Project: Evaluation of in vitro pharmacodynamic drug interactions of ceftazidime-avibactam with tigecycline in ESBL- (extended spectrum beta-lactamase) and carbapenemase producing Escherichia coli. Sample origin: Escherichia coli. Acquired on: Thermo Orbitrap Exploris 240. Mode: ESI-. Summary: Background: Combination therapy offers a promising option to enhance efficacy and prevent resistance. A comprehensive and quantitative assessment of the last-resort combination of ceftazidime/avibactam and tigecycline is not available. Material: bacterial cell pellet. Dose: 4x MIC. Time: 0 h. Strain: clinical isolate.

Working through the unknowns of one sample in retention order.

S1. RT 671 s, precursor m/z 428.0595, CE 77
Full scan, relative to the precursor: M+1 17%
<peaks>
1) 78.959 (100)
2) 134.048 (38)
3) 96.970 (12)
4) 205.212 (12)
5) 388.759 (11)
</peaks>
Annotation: Reads as inorganic or metal-containing ion.

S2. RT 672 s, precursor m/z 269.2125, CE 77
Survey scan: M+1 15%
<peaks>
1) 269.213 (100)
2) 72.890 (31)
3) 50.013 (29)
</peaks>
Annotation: Tentative composition C16H29O3-. This scan alone may not settle the call.

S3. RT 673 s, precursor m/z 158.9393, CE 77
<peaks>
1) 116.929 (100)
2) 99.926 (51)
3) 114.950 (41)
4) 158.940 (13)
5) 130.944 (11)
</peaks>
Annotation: Reads as metal adduct ion.
